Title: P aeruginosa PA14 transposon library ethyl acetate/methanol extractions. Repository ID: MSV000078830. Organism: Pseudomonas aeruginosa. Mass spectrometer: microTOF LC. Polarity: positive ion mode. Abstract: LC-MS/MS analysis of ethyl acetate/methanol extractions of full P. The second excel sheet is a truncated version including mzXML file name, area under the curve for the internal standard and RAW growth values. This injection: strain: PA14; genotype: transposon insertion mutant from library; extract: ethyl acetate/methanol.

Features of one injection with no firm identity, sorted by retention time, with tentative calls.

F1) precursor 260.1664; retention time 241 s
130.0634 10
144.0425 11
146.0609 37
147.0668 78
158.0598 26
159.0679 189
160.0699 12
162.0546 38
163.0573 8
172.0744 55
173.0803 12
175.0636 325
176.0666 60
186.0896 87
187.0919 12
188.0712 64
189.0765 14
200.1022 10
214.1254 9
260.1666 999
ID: Probably not a sample metabolite as such: calcium adduct ion, CaC15H26N+. Confidence 0.70.

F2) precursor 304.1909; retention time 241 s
81.0692 23
132.0789 31
146.0556 23
158.0553 61
159.0699 95
160.0701 32
162.0527 52
170.0546 21
171.0618 26
172.0798 55
173.0685 30
174.0579 83
175.0674 66
176.0700 58 C10H10NO2+
183.0596 28
184.0786 116
185.0826 52
188.0699 40
189.0741 22
190.0874 25
196.0656 22
197.0844 52
198.0915 141
200.0691 43
202.0821 31
212.1097 25
213.0924 24
216.0689 21
232.1275 20
240.1393 25
254.1467 25
256.1664 22
262.1448 22
284.1778 21
286.1803 999 C18H24NO2+
287.1811 204
ID: Tentative composition C18H26NO3+. A better scan would help confirm this. Confidence 0.73.

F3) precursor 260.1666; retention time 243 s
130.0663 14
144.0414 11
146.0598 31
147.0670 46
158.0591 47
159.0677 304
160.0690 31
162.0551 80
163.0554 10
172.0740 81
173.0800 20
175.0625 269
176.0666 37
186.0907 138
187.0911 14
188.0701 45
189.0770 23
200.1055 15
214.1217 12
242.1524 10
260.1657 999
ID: Probably not a sample metabolite as such: calcium adduct ion, CaC15H26N+. Confidence 0.70.

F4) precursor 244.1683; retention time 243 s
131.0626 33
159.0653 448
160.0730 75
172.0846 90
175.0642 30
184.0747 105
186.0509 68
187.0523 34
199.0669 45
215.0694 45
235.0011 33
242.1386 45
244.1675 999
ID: Tentative composition C16H22NO+. A better scan would help confirm this.

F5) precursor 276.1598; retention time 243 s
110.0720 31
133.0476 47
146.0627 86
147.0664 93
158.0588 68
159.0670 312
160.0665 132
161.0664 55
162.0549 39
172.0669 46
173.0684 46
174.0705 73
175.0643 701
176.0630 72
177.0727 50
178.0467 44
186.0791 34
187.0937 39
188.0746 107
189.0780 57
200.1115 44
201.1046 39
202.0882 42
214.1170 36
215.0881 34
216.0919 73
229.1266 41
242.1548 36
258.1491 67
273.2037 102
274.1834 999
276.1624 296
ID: Likely formula C16H21NO3 ([M+H]+, ion C16H22NO3+).

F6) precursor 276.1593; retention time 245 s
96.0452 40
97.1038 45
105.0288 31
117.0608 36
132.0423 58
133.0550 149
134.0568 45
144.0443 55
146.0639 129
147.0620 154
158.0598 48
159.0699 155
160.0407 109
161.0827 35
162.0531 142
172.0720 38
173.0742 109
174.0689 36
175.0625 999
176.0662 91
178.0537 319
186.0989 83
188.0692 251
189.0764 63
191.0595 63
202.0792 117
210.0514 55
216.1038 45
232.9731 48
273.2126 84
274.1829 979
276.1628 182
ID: Likely formula C16H21NO3 ([M+H]+, ion C16H22NO3+). Much of the strong signal is not assigned to this ion.

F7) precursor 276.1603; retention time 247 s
92.0277 34
104.0446 44
105.0352 33
130.0647 40
132.0422 40
146.0596 108 C9H8NO+
147.0692 125
148.0729 37
156.0422 73
158.0791 40
159.0695 206
160.0677 75
162.0541 74 C9H8NO2+
163.0462 41
170.0959 70 C12H12N+
172.0766 81 C11H10NO+
173.0767 45
174.0592 51
175.0613 999
176.0690 148 C10H10NO2+
177.0658 37
178.0569 42
183.0959 42
186.0782 37
188.0720 70 C11H10NO2+
191.0463 32
200.1023 32
202.0850 140 C12H12NO2+
204.0620 44
205.0831 37
206.9861 33
221.8903 47
232.9340 40
256.1551 42
273.2052 154
274.1800 931
ID: Likely formula C16H21NO3 ([M+H]+, ion C16H22NO3+). Class: Quinolines and derivatives. A better scan would help confirm this. Confidence 0.84.
Candidates, with the chance of each: 2-heptyl-1,3-dihydroxyquinolin-4-one, CCCCCCCc1c(O)c(=O)c2ccccc2n1O as [M+H]+ (0.13) | 1-hydroxy-2-(7-hydroxyheptyl)quinolin-1-ium-4-ol, OCCCCCCCc1cc(O)c2ccccc2[n+]1O as [M+H]+ (0.10) | 3-hydroxy-2-(7-hydroxyheptyl)-1H-quinolin-4-one, OCCCCCCCc1nc2ccccc2c(O)c1O as [M+H]+ (in silico) (0.09) | none of these (0.68)

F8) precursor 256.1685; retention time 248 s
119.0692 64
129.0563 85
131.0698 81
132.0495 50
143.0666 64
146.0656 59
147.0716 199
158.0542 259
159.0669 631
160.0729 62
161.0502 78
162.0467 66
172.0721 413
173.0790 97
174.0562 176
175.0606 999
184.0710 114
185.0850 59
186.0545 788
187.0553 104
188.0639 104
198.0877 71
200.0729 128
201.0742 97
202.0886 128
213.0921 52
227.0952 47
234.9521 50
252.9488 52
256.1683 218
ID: Tentative composition C17H22NO+. A better scan would help confirm this. Much of the strong signal is not assigned to this ion.
